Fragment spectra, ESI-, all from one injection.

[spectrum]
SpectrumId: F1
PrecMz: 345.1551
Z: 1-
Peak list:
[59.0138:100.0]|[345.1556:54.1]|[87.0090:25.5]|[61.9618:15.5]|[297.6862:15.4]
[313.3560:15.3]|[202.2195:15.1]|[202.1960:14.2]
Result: Peaks explained: 87.0090 C3H3O3-, 59.0138 C2H3O2-. Best ion formula, uncertain: C16H25O8-. Estimated probability 0.59. RT = 4.2 min Collision energy 30.

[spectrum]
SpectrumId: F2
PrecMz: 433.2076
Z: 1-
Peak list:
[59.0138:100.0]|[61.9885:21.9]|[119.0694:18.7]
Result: Best ion formula, uncertain: C20H33O10-. This scan alone may not settle the call. Estimated probability 0.89. RT = 4.2 min Collision energy 30.

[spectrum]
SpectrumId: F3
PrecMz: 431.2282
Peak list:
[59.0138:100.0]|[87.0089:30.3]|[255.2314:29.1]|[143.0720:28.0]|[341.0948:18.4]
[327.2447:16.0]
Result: Assigned ions: 87.0089 C3H3O3-, 59.0138 C2H3O2-. Best ion formula, uncertain: C21H35O9-. Estimated probability 0.68. The spectrum may be mixed. RT = 4.2 min Collision energy 30.

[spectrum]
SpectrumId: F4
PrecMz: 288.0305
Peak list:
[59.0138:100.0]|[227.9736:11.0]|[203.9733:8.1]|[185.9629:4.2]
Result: Tentative formulas, best first: C11H12Cl2N3O2-, score 0.70. The first would be C11H13Cl2N3O2 as [M-H]-. Assuming C11H12Cl2N3O2-: peaks explained: 227.9736 C8H4Cl2N3O-, 59.0138 C2H3O2-. The spectrum may be mixed. RT = 4.2 min Collision energy 30.

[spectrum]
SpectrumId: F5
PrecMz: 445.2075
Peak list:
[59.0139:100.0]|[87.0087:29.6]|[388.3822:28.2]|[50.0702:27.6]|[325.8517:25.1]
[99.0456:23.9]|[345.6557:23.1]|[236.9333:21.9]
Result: Best ion formula, uncertain: C21H33O10-. Another ion of the same compound would help confirm this. Estimated probability 0.83. The spectrum may be mixed. RT = 4.2 min Collision energy 30.

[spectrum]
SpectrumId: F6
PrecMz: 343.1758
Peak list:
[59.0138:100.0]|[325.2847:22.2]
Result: Composition C17H27O7-; not identified further. This scan alone may not settle the call. Estimated probability 0.97. The spectrum may be mixed. RT = 4.3 min Collision energy 30.

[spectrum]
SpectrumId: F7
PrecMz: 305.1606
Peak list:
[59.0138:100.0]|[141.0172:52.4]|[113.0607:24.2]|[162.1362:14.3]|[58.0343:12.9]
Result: Best ion formula, uncertain: C14H25O7-. This scan alone may not settle the call. Estimated probability 0.88. The spectrum may be mixed. RT = 4.3 min Collision energy 30.

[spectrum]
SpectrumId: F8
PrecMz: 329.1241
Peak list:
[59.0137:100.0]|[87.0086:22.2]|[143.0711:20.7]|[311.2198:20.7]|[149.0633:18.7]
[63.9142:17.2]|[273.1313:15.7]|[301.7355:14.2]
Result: Best ion formula, uncertain: C15H21O8-. This scan alone may not settle the call. Estimated probability 0.88. The spectrum may be mixed. RT = 4.3 min Collision energy 30.

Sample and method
Sample origin: Caenorhabditis elegans
MS platform: Thermo Orbitrap ID-X Tribrid
Medium: NGM plates with OP50, 51 mM NaCl
Time: day 1 adult
Material: whole worms (day 1 adults)
Genotype: osm-8(dr170) mutant
Method: negative mode lipidomics, C18
Sample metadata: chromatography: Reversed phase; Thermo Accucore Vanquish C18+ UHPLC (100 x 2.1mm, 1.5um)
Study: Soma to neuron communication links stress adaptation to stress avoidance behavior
